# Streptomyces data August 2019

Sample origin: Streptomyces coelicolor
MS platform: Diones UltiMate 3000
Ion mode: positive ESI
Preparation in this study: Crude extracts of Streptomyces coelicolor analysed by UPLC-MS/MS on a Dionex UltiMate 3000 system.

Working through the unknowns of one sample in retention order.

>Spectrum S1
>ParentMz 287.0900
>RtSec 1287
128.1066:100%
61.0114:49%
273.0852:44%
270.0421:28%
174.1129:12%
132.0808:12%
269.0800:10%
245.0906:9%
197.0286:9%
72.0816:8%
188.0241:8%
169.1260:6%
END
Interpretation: Small ions: 132.0808 C9H10N+. No formula scored well. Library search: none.

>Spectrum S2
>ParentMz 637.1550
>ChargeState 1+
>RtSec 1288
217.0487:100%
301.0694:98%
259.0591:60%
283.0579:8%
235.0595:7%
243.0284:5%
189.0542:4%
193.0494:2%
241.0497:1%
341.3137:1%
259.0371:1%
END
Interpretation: Ion formula probably C32H29O14+. Confidence 0.67.
Peaks:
301.0694 C16H13O6+
259.0591 C14H11O5+
243.0284 C13H7O5+
235.0595 C12H11O5+
217.0487 C12H9O4+

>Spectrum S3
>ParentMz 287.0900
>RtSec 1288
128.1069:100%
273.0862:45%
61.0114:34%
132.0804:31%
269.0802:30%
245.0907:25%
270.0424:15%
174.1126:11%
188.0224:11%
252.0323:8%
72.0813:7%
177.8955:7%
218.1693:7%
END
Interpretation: Small ions: 132.0804 C9H10N+, 128.1069 C7H14NO+, 72.0813 C4H10N+. No formula scored well. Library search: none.

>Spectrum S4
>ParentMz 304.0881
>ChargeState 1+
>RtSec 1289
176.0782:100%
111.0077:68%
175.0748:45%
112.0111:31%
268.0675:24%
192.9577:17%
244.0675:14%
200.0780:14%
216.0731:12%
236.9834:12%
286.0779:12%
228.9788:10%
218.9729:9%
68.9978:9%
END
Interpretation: Precursor loses H2O to 286.0779, 2 H2O to 268.0675, C2H4O2 to 244.0675. Candidate ion formulas, none certain: C11H19N3O3PS+ 0.33. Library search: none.

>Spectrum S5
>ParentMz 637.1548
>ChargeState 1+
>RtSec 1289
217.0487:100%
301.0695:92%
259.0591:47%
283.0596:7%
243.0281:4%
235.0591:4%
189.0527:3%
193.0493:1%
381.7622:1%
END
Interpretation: Ion formula probably C32H29O14+. Confidence 0.67.
Peaks:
301.0695 C16H13O6+
283.0596 C16H11O5+
259.0591 C14H11O5+
243.0281 C13H7O5+
217.0487 C12H9O4+

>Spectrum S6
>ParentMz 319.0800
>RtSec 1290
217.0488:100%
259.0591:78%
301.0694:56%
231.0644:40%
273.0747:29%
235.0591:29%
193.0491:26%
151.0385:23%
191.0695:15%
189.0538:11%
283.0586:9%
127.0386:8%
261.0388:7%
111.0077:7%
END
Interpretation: Ion formula probably C16H15O7+. Confidence 0.73.
Peaks:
301.0694 C16H13O6+ (H2O lost)
283.0586 C16H11O5+ (2 H2O lost)
273.0747 C15H13O5+ (CH2O2 lost)
261.0388 C13H9O6+ (C3H6O lost)
259.0591 C14H11O5+ (C2H4O2 lost)
235.0591 C12H11O5+ (C4H4O2 lost)
231.0644 C13H11O4+ (C3H4O3 lost)
217.0488 C12H9O4+
193.0491 C10H9O4+
191.0695 C11H11O3+
189.0538 C11H9O3+
151.0385 C8H7O3+
127.0386 C6H7O3+
111.0077 C5H3O3+

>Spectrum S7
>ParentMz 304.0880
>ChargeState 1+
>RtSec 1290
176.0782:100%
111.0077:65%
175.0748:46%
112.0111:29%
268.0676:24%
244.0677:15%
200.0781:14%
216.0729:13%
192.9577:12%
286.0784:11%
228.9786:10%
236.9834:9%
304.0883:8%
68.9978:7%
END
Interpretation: Candidate ion formulas, none certain: C11H19N3O3PS+ 0.30. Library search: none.

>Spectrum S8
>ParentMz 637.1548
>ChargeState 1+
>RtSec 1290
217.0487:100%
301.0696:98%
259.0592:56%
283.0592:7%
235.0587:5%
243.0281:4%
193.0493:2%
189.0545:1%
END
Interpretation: Ion formula probably C32H29O14+. Confidence 0.67.
Peaks:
301.0696 C16H13O6+
283.0592 C16H11O5+
259.0592 C14H11O5+
243.0281 C13H7O5+
235.0587 C12H11O5+
217.0487 C12H9O4+

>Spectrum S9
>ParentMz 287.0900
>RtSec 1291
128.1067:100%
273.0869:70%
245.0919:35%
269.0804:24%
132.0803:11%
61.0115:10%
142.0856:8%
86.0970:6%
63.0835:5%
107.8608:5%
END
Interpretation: Small ions: 132.0803 C9H10N+, 86.0970 C5H12N+. Candidate ion formulas, none certain: C11H16ClN4O3+ 0.08. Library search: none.

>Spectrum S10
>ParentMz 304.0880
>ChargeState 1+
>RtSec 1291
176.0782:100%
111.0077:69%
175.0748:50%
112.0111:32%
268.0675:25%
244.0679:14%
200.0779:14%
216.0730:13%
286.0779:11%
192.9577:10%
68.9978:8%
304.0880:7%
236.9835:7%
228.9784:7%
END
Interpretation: Precursor loses H2O to 286.0779, 2 H2O to 268.0675. Candidate ion formulas, none certain: C11H19N3O3PS+ 0.33. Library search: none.

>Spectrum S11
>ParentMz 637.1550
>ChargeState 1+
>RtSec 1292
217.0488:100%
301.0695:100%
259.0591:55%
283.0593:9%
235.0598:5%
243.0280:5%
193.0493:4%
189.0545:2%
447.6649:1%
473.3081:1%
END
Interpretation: Ion formula probably C32H29O14+. Confidence 0.67.
Peaks:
301.0695 C16H13O6+
283.0593 C16H11O5+
259.0591 C14H11O5+
243.0280 C13H7O5+
235.0598 C12H11O5+
217.0488 C12H9O4+

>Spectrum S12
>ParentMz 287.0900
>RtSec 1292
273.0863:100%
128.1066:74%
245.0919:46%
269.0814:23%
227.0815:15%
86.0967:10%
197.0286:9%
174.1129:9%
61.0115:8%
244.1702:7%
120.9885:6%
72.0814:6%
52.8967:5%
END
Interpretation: Small ions: 86.0967 C5H12N+, 72.0814 C4H10N+. No formula scored well. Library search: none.

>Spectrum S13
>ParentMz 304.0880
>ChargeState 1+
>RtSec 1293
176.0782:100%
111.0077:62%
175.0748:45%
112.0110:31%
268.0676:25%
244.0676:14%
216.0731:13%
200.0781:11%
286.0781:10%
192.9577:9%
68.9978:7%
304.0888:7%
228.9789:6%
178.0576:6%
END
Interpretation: Precursor loses H2O to 286.0781, 2 H2O to 268.0676, C2H4O2 to 244.0676. Candidate ion formulas, none certain: C11H19N3O3PS+ 0.33. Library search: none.

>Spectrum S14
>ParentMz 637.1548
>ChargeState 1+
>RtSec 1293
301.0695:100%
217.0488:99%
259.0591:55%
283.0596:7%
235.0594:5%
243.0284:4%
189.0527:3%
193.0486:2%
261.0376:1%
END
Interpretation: Ion formula probably C32H29O14+. Confidence 0.67.
Peaks:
301.0695 C16H13O6+
283.0596 C16H11O5+
259.0591 C14H11O5+
243.0284 C13H7O5+
235.0594 C12H11O5+
217.0488 C12H9O4+

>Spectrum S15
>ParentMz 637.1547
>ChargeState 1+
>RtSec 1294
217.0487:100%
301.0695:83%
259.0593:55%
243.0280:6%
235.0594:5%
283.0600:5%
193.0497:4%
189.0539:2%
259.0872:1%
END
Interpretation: Ion formula probably C32H29O14+. Confidence 0.67.
Peaks:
301.0695 C16H13O6+
283.0600 C16H11O5+
259.0593 C14H11O5+
243.0280 C13H7O5+
235.0594 C12H11O5+
217.0487 C12H9O4+

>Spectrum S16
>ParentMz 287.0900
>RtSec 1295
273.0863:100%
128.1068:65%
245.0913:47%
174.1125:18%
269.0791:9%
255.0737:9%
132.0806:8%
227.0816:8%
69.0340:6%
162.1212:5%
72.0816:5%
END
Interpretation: Small ions: 132.0806 C9H10N+, 69.0340 C4H5O+. No formula scored well. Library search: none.

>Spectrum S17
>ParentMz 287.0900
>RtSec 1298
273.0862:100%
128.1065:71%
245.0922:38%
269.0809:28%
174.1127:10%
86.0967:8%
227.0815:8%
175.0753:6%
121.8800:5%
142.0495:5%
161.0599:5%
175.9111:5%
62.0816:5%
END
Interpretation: Small ions: 142.0495 C6H8NO3+, 86.0967 C5H12N+. No formula scored well. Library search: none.

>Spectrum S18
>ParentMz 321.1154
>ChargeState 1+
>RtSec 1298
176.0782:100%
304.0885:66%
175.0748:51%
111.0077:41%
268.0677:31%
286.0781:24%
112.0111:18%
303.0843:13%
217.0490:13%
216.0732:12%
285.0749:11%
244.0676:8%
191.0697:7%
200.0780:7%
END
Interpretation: Ion formula probably C16H18NO6+. The selected precursor is its M+1 isotope peak.

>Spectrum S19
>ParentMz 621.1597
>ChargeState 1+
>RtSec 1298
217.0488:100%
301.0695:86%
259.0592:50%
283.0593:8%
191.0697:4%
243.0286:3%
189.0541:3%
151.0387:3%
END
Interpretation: Candidate ion formulas, none certain: C32H29O13+ 0.51. The first would be C32H28O13 as [M+H]+. Under C32H29O13+: main product ions: 301.0695 C16H13O6+, 283.0593 C16H11O5+, 259.0592 C14H11O5+, 217.0488 C12H9O4+, 191.0697 C11H11O3+. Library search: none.

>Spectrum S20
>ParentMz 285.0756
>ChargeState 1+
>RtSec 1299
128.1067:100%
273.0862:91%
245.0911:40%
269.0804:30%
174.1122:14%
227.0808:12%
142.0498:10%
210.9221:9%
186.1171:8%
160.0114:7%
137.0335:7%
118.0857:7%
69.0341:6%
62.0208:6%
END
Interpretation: Composition C16H13O5+; not identified further. A better scan would help confirm this. Much of the strong signal is not assigned to this ion.

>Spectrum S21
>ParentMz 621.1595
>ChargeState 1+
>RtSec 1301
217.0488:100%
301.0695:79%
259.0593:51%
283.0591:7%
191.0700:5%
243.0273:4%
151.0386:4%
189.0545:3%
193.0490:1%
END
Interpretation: Candidate ion formulas, none certain: C32H29O13+ 0.45. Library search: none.

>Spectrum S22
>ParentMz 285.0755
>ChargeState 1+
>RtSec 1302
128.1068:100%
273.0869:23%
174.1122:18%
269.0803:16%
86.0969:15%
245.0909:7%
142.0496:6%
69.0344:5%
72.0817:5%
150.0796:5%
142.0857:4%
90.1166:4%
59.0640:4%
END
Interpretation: Small ions: 142.0496 C6H8NO3+, 86.0969 C5H12N+. No formula scored well. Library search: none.

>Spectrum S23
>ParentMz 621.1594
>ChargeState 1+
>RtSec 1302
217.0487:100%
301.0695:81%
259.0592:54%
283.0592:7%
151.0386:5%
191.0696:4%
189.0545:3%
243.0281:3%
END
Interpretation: Candidate ion formulas, none certain: C32H29O13+ 0.43. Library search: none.

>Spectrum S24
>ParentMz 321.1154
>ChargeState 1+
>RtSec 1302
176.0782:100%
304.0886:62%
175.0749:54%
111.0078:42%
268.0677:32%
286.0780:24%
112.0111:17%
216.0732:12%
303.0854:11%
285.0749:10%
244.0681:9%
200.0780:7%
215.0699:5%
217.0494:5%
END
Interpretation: Ion formula probably C16H18NO6+. The selected precursor is its M+1 isotope peak.

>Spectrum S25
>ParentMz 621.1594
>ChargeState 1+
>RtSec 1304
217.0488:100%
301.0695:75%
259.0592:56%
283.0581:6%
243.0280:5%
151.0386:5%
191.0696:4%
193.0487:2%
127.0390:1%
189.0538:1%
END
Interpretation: Candidate ion formulas, none certain: C32H29O13+ 0.43. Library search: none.

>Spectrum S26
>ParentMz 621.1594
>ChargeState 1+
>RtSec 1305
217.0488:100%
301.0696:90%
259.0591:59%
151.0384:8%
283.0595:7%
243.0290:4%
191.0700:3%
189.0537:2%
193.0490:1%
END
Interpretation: Candidate ion formulas, none certain: C32H29O13+ 0.43. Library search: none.

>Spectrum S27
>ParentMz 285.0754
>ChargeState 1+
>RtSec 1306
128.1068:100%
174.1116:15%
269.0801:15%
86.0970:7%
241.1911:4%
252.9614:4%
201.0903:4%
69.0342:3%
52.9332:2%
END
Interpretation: Ion formula probably C16H13O5+. A better scan would help confirm this. Much of the strong signal is not assigned to this ion.

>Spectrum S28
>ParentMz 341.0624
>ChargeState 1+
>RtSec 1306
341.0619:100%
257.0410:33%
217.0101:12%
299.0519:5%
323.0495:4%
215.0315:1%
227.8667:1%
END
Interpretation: [M+Na]+ of C16H14O7; best candidate, uncertain: SEK-4b, Cc1cc(O)cc2c1C(=O)CC(O)(Cc1cc(O)cc(=O)o1)O2. Confidence 0.66.
Possible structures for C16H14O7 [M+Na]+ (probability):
SEK-4b, Cc1cc(O)cc2c1C(=O)CC(O)(Cc1cc(O)cc(=O)o1)O2: 66%
something else: 34%
Peaks:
341.0619 C16H14NaO7+ precursor
299.0519 C14H12NaO6+ (C2H2O lost)
257.0410 C12H10NaO5+ (C4H4O2 lost)
217.0101 C9H6NaO5+

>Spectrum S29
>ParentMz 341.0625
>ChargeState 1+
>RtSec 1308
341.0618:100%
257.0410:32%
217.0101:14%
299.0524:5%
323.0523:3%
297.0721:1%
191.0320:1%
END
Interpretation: [M+Na]+ of C16H14O7; best candidate, uncertain: SEK-4b, Cc1cc(O)cc2c1C(=O)CC(O)(Cc1cc(O)cc(=O)o1)O2. Confidence 0.67.
Possible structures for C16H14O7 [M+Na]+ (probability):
SEK-4b, Cc1cc(O)cc2c1C(=O)CC(O)(Cc1cc(O)cc(=O)o1)O2: 67%
something else: 33%
Peaks:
341.0618 C16H14NaO7+ precursor
323.0523 C16H12NaO6+ (H2O lost)
299.0524 C14H12NaO6+ (C2H2O lost)
257.0410 C12H10NaO5+ (C4H4O2 lost)
217.0101 C9H6NaO5+
